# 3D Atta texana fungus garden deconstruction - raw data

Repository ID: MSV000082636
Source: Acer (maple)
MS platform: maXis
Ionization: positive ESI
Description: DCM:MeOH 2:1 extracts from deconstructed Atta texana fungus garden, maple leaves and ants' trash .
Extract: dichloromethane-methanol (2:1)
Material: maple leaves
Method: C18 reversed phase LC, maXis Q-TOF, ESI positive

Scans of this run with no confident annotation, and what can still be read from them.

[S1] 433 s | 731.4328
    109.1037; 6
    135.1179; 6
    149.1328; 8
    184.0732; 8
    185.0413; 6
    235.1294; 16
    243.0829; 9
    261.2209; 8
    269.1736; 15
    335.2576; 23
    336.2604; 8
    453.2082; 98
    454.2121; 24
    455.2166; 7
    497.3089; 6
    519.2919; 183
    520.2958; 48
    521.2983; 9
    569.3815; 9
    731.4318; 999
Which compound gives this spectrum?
Best ion formula, uncertain: C39H64NaO11+. (p = 0.51).
Peak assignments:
- 149.1328: C11H17+
- 261.2209: C18H29O+
- 269.1736: C13H26NaO4+
- 453.2082: C21H34NaO9+
- 519.2919: C27H44NaO8+
- 569.3815: C33H54NaO6+ loss of C6H10O5
- 731.4318: precursor

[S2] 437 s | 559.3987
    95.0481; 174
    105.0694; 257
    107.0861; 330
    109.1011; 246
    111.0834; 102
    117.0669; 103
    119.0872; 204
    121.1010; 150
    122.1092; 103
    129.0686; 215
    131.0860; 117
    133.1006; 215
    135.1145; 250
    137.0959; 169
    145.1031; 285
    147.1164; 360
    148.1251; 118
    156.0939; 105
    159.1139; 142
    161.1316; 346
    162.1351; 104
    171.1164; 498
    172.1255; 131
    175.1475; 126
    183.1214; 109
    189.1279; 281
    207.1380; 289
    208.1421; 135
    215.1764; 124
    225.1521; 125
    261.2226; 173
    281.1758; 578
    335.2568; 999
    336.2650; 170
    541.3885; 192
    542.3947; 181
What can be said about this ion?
Best ion formula, uncertain: C34H55O6+. (p = 0.72).
Possible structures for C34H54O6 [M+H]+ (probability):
- C=C(CO)C1CCC2(COC(C)=O)CCC3(C)C(CCC4C5(C)CCC(O)C(C)(COC(C)=O)C5CCC43C)C12, p=4%
- ergosterol glucoside, CC(C)C(C)C=CC(C)C1CCC2C3=CC=C4CC(OC5OC(CO)C(O)C(O)C5O)CCC4(C)C3CCC21C, p=3%
- C=C(CO)C1CCC2(COC(C)=O)CCC3(C)C(CCC4C5(C)CCC(OC(C)=O)C(C)(CO)C5CCC43C)C12, p=3%
- none of these, p=90%
Peak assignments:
- 105.0694: C8H9+
- 107.0861: C8H11+
- 109.1011: C8H13+
- 121.1010: C9H13+
- 131.0860: C10H11+
- 133.1006: C10H13+
- 137.0959: C9H13O+
- 147.1164: C11H15+
- 148.1251: C11H16+•
- 156.0939: C12H12+•
- 171.1164: C13H15+
- 172.1255: C13H16+•
- 175.1475: C13H19+
- 189.1279: C13H17O+
- 207.1380: C13H19O2+
- 261.2226: C18H29O+
- 281.1758: C16H25O4+
- 335.2568: C21H35O3+
- 336.2650: C21H36O3+•
- 541.3885: C34H53O5+ loss of H2O
- 542.3947: C34H54O5+•

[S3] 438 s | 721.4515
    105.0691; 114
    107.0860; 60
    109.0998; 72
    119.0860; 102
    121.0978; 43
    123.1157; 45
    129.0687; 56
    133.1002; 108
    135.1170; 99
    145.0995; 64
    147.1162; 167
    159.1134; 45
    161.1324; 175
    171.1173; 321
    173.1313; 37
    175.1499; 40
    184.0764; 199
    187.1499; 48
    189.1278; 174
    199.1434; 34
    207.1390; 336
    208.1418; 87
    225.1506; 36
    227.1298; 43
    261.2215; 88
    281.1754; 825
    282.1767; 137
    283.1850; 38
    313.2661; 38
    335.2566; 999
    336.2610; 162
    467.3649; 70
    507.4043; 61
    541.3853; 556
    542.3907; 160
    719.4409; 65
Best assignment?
Low-mass fragments fit 171.1173 C13H15+, 161.1324 C12H17+, 147.1162 C11H15+, 135.1170 C10H15+, 119.0860 C9H11+, 107.0860 C8H11+.
